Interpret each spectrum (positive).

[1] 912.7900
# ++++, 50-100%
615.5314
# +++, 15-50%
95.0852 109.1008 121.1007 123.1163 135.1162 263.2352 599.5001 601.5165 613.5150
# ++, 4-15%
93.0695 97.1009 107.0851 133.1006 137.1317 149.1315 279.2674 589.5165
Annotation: Fragments with one fitting formula: 149.1315 C11H17+, 137.1317 C10H17+, 135.1162 C10H15+, 133.1006 C10H13+, 123.1163 C9H15+, 121.1007 C9H13+, 109.1008 C8H13+, 107.0851 C8H11+, 97.1009 C7H13+, 95.0852 C7H11+, 93.0695 C7H9+. RT = 69.7 min

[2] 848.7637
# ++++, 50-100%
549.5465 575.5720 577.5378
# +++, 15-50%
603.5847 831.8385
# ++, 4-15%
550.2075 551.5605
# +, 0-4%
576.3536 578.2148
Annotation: Composition C53H102NO6+; not identified further. A better scan would help confirm this. Estimated probability 0.98. RT = 69.8 min.
Assigned peaks: 575.5720 = C39H75O2+

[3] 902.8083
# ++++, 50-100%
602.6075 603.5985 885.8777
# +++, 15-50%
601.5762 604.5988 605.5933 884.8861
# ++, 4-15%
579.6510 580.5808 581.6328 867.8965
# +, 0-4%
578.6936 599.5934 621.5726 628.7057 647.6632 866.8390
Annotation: Best ion formula, uncertain: C57H108NO6+. A better scan would help confirm this. RT = 69.8 min

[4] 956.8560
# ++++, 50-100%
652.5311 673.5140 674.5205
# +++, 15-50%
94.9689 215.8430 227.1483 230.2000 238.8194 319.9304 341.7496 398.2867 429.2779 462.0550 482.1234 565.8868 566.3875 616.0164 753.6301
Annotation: Best ion formula, uncertain: C61H114NO6+. A better scan would help confirm this. RT = 69.8 min

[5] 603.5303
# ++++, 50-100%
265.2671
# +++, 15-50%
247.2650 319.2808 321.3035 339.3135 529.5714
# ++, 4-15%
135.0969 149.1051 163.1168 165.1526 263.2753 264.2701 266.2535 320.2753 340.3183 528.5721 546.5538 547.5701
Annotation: Best ion formula, uncertain: C39H71O4+. Much of the strong signal is not assigned to this ion. RT = 69.9 min

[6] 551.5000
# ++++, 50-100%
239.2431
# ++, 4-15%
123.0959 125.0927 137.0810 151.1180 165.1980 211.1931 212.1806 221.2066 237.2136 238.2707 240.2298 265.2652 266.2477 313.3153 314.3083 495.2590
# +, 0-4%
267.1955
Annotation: Composition C35H67O4+; not identified further. A better scan would help confirm this. RT = 69.9 min

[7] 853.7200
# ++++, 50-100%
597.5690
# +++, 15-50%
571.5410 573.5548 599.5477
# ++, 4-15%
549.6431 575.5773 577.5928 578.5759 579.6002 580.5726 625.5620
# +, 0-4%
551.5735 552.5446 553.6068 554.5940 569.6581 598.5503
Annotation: Composition C53H98NaO6+; not identified further. A better scan would help confirm this. RT = 69.9 min

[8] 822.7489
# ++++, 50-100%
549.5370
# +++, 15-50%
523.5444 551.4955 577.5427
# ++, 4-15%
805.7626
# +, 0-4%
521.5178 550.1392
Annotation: Best ion formula, uncertain: C51H100NO6+. RT = 69.9 min

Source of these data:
Source: Mus musculus
Acquired on: LTQ Orbitrap Velos
Study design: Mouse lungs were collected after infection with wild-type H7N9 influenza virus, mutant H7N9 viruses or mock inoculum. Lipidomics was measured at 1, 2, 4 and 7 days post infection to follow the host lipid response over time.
Time: 4 days
Method: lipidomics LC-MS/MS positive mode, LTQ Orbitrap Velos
Material: lung
Study: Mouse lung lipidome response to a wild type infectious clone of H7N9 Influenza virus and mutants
Tags: omics, lipidomics, H7N9
